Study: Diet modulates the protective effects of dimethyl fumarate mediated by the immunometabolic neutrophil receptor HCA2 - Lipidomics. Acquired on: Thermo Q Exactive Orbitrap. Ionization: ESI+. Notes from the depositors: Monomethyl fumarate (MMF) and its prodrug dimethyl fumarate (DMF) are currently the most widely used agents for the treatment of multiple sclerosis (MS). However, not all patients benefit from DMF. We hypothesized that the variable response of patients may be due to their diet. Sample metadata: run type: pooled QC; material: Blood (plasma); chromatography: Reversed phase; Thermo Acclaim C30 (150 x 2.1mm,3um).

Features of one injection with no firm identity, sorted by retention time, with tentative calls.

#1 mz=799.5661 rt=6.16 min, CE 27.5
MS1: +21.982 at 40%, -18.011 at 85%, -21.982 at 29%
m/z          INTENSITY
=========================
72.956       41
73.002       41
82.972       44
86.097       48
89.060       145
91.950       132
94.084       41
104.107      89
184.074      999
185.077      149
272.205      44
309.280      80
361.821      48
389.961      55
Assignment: Probably PC 36:4;O, C44H80NO9P, as [M+H]+. The selected precursor is its M+1 isotope peak.

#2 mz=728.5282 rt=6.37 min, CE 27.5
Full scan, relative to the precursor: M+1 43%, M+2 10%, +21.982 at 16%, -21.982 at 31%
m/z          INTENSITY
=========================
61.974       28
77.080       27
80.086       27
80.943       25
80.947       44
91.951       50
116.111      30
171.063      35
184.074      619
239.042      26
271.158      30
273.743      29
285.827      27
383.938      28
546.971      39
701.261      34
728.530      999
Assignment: Probably PC 32:3, C40H74NO8P, as [M+H]+. This scan alone may not settle the call.
Peak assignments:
- m/z 184.074 C5H15NO4P+
- m/z 728.530 C40H75NO8P+ precursor

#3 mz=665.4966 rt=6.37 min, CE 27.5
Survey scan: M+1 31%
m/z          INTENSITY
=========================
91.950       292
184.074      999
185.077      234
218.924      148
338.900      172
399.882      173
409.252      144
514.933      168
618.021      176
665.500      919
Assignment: Ion formula probably C35H71NO8P+. The selected precursor is its M+1 isotope peak.

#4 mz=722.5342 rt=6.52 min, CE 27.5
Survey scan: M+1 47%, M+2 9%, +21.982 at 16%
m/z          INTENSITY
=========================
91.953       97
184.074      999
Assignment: A weak lead: PC 30:0;O, C38H76NO9P, [M+H]+. This scan alone may not settle the call.
Peak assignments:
- m/z 184.074 C5H15NO4P+

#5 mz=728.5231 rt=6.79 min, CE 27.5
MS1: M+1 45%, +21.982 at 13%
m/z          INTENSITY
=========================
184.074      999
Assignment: C40H75NO8P+; most likely C40H74NO8P as [M+H]+. No structure assigned.
Peak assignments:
- m/z 184.074 C5H15NO4P+

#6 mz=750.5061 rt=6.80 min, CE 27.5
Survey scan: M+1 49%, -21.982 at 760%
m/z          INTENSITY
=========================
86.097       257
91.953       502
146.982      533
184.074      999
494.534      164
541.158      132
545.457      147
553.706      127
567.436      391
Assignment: Ion formula probably C40H74NNaO8P+.
Peak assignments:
- m/z 86.097 C5H12N+
- m/z 146.982 C2H5NaO4P+
- m/z 494.534 C33H68NO+

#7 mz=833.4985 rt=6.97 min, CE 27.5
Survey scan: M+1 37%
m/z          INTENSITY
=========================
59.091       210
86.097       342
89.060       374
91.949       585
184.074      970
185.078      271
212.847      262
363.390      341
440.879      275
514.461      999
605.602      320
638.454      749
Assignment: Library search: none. No formula scored well. Fragments with one fitting formula: 89.060 C4H9O2+, 86.097 C5H12N+. Often a marker: 89.060 (polyethylene glycol unit); isomers are possible.

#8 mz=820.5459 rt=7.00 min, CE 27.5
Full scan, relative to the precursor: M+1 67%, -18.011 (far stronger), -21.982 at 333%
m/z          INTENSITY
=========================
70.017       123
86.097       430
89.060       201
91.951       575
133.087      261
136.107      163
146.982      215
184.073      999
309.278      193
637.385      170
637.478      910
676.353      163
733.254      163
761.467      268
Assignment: Ion formula probably C44H80NNaO9P+. This scan alone may not settle the call.
Peak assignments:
- m/z 86.097 C5H12N+
- m/z 146.982 C2H5NaO4P+

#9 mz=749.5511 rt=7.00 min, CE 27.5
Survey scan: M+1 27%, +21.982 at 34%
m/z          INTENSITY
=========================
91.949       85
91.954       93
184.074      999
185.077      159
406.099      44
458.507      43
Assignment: A weak lead: PC 32:1;O, C40H78NO9P, [M+H]+. The selected precursor is its M+1 isotope peak.

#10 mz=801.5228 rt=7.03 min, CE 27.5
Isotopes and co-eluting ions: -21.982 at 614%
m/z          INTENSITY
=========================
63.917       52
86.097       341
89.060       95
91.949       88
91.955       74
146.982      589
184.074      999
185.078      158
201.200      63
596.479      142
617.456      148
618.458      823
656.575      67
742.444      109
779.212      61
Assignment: Ion formula probably C44H76NNaO8P+. Class: Glycerophospholipids. The selected precursor is its M+1 isotope peak.

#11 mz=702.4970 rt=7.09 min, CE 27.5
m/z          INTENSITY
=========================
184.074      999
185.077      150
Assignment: Ion formula probably C36H72NNaO8P+. The selected precursor is its M+2 isotope peak. The spectrum may be mixed.

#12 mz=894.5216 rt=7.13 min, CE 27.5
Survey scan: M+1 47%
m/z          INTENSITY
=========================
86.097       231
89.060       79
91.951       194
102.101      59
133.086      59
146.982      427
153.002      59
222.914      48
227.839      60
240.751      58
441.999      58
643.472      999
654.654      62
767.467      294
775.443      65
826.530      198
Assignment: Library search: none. No formula scored well. Fragments with one fitting formula: 89.060 C4H9O2+, 86.097 C5H12N+. Often a marker: 86.097 (leucine or isoleucine immonium); isomers are possible.

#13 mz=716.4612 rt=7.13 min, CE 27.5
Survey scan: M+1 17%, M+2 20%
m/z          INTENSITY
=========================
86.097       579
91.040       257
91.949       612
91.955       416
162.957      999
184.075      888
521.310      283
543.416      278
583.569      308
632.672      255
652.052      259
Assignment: Probably PC 28:0, C36H72NO8P, as [M+K]+. Another ion of the same compound would help confirm this.
Peak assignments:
- m/z 86.097 C5H12N+
- m/z 91.040 C3H7O3+
- m/z 162.957 C2H5KO4P+

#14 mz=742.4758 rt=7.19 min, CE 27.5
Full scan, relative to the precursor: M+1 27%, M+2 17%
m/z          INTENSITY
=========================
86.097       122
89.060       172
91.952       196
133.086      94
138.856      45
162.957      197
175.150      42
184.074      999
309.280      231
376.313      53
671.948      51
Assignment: Probably PC 30:1, C38H74NO8P, as [M+K]+. Another ion of the same compound would help confirm this.
Peak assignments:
- m/z 86.097 C5H12N+
- m/z 162.957 C2H5KO4P+
- m/z 175.150 C13H19+
- m/z 309.280 C20H37O2+

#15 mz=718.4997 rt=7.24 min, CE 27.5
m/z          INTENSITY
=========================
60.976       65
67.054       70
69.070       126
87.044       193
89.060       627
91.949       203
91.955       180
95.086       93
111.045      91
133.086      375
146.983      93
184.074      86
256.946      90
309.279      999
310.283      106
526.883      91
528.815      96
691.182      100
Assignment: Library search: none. No formula scored well. Fragments with one fitting formula: 111.045 C6H7O2+, 95.086 C7H11+, 89.060 C4H9O2+, 87.044 C4H7O2+, 69.070 C5H9+, 67.054 C5H7+. Often a marker: 89.060 (polyethylene glycol unit); isomers are possible. The spectrum may be mixed.

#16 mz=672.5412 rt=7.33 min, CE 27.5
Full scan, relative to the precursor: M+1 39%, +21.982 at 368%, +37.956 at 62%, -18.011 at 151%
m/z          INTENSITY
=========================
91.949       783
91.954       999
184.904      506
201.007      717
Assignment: Reads as inorganic or metal-containing ion.

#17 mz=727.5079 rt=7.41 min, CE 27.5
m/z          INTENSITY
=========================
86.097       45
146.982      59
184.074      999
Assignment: Composition C38H74NNaO8P+; not identified further. The selected precursor is its M+1 isotope peak. The spectrum may be mixed.

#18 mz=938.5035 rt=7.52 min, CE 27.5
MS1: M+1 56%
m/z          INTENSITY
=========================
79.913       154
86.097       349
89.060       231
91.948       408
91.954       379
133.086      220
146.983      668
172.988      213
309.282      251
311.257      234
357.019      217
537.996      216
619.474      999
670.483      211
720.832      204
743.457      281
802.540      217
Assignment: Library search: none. No formula scored well. Fragments with one fitting formula: 89.060 C4H9O2+, 86.097 C5H12N+. Often a marker: 89.060 (polyethylene glycol unit), 86.097 (leucine or isoleucine immonium); isomers are possible.

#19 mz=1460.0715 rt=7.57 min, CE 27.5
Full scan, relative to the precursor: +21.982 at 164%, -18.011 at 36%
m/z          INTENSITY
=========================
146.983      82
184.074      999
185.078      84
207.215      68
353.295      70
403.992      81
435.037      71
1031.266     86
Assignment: Probably PC 32:2, C40H76NO8P, as [2M+H]+. Another ion of the same compound would help confirm this.
Peak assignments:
- m/z 184.074 C5H15NO4P+

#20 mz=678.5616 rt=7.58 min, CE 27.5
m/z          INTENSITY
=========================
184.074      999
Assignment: Probably SM 32:0;O2, C37H77N2O6P, as [M+H]+. The selected precursor is its M+1 isotope peak. The spectrum may be mixed.

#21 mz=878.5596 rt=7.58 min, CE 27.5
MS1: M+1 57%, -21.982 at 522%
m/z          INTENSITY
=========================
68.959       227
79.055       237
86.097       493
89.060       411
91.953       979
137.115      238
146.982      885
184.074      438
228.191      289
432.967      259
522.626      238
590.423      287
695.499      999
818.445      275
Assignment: C50H82NNaO8P+; most likely C50H82NO8P as [M+Na]+. No structure assigned. Class: Glycerophospholipids. This scan alone may not settle the call.
Peak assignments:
- m/z 79.055 C6H7+
- m/z 86.097 C5H12N+
- m/z 146.982 C2H5NaO4P+

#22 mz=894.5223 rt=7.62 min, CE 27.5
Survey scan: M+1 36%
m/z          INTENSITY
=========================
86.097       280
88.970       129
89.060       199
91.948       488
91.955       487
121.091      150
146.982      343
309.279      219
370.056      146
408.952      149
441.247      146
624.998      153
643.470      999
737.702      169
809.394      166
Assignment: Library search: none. No formula scored well. Fragments with one fitting formula: 89.060 C4H9O2+, 86.097 C5H12N+. Often a marker: 89.060 (polyethylene glycol unit), 86.097 (leucine or isoleucine immonium); isomers are possible.

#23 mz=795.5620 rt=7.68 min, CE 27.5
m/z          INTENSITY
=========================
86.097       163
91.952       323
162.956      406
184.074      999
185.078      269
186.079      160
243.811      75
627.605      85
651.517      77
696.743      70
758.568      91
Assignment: Ion formula probably C42H81N2NaO8P+. Another ion of the same compound would help confirm this. The spectrum may be mixed.
Peak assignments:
- m/z 86.097 C5H12N+
- m/z 758.568 C42H81NO8P+

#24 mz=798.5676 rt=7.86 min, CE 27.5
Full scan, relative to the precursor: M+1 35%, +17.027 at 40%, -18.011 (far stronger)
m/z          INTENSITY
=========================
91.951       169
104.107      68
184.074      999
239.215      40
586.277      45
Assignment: Probably PC 36:4;O, C44H80NO9P, as [M+H]+. This scan alone may not settle the call.
Peak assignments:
- m/z 104.107 C5H14NO+
- m/z 184.074 C5H15NO4P+

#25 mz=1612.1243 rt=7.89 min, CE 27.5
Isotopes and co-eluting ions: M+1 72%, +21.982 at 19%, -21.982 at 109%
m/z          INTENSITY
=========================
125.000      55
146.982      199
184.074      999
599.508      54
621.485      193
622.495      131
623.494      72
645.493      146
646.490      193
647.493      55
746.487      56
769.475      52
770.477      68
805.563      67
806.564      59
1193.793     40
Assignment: Probably PC 38:6, C46H80NO8P, as [2M+H]+. Another ion of the same compound would help confirm this.
Peak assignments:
- m/z 125.000 C2H6O4P+
- m/z 184.074 C5H15NO4P+
